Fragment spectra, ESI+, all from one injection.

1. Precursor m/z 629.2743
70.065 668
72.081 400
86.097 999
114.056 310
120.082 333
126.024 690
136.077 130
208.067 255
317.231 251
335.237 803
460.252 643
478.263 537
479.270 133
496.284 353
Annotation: Small ions: 86.097 C5H12N+, 72.081 C4H10N+, 70.065 C4H8N+. Often a marker: 86.097 (leucine or isoleucine immonium), 70.065 (proline immonium); isomers are possible. Observed at 3.0 min.

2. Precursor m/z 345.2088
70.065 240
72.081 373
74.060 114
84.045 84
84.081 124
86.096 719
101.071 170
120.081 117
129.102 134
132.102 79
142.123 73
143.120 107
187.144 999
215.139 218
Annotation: Small ions: 120.081 C8H10N+, 101.071 C4H9N2O+, 86.096 C5H12N+, 84.081 C5H10N+, 84.045 C4H6NO+, 74.060 C3H8NO+, 72.081 C4H10N+, 70.065 C4H8N+. Often a marker: 86.096 (leucine or isoleucine immonium), 70.065 (proline immonium); isomers are possible. Observed at 2.1 min.

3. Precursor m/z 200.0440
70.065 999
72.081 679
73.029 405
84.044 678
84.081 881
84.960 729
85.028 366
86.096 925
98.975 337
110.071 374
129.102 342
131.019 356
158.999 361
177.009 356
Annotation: Small ions: 84.044 C4H6NO+. Often a marker: 84.044 (glutamate or glutamine fragment); isomers are possible. Observed at 0.4 min.

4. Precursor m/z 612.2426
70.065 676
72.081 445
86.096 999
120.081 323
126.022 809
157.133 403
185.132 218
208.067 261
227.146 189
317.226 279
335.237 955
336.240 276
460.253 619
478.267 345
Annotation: Small ions: 120.081 C8H10N+, 86.096 C5H12N+, 72.081 C4H10N+, 70.065 C4H8N+. Often a marker: 120.081 (phenylalanine immonium), 86.096 (leucine or isoleucine immonium), 70.065 (proline immonium); isomers are possible. Observed at 3.0 min.

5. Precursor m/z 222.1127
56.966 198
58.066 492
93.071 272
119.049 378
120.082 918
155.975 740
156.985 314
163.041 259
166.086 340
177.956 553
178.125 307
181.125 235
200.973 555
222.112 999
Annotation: Ion C12H16NO3+, likely [M+H]+ of C12H15NO3; structure open. Observed at 2.7 min.

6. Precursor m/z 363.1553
70.065 458 C4H8N+
72.081 373 C4H10N+
84.082 115 C5H10N+
86.096 673 C5H12N+
116.071 116 C5H10NO2+
120.082 311
126.024 131
136.076 197 C8H10NO+
152.071 424 C8H10NO2+
166.086 452 C9H12NO2+
194.081 999 C10H12NO3+
195.088 111
265.163 138
347.185 118
Annotation: Tentative composition C18H23N2O6+. This scan alone may not settle the call. Observed at 2.5 min.

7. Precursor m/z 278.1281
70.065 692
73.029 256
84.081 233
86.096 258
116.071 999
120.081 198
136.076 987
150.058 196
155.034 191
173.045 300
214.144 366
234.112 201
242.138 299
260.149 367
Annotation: Small ions: 120.081 C8H10N+, 116.071 C5H10NO2+, 86.096 C5H12N+, 84.081 C5H10N+, 73.029 C3H5O2+, 70.065 C4H8N+. Often a marker: 120.081 (phenylalanine immonium), 86.096 (leucine or isoleucine immonium), 84.081 (lysine or pipecolate immonium); isomers are possible. Observed at 0.6 min.

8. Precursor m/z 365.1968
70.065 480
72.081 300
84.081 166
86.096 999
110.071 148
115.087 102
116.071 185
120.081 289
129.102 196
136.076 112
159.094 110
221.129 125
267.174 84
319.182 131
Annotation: Formula candidates: C21H25N4O2+, score 0.28. Small ions: 120.081 C8H10N+, 116.071 C5H10NO2+, 115.087 C5H11N2O+, 86.096 C5H12N+, 84.081 C5H10N+, 72.081 C4H10N+, 70.065 C4H8N+. Often a marker: 120.081 (phenylalanine immonium), 86.096 (leucine or isoleucine immonium), 84.081 (lysine or pipecolate immonium); isomers are possible. Observed at 2.2 min.

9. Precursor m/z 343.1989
70.065 999 C4H8N+
72.081 342 C4H10N+
84.082 97 C5H10N+
86.096 498 C5H12N+
87.056 93 C3H7N2O+
116.071 158 C5H10NO2+
136.076 144 C8H10NO+
184.110 122
212.106 96
229.155 450 C11H21N2O3+
239.139 324 C12H19N2O3+
267.133 256 C13H19N2O4+
309.143 391
326.177 131
Annotation: [M+H]+ of C15H26N4O5; a weak lead is Asn-Pro-Ile, CCC(C)C(NC(=O)C1CCCN1C(=O)C(N)CC(N)=O)C(=O)O or something close to it. Observed at 1.1 min.
Possible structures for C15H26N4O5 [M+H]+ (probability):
- Asn-Pro-Ile, CCC(C)C(NC(=O)C1CCCN1C(=O)C(N)CC(N)=O)C(=O)O, p=0.14
- Asn-Pro-Leu, CC(C)CC(NC(=O)C1CCCN1C(=O)C(N)CC(N)=O)C(=O)O, p=0.08
- other, p=0.78

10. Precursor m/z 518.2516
70.066 79 C4H8N+
86.096 102 C5H12N+
120.082 50
126.024 115
128.019 35
148.004 999
150.001 30
393.240 92 C24H34NaO3+
463.276 55
500.253 67
518.255 100 precursor
Annotation: Tentative composition C26H41NNaO6S+. May be an in-source fragment. Observed at 3.2 min.

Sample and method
Organism: Mus musculus
MS platform: Q-Exactive
Preparation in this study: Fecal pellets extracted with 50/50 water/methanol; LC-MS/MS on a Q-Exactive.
Run details: medium: high-fat diet; genotype: LDLR knockout; material: feces; setting: On counter; treatment: room air control; extract: 50/50 water/methanol; dose: 8 weeks; cage: 3; latitude and longitude as deposited: 32.84 N, 117.26 W; time: collection 16
Title: Mouse Fecal Metabolites
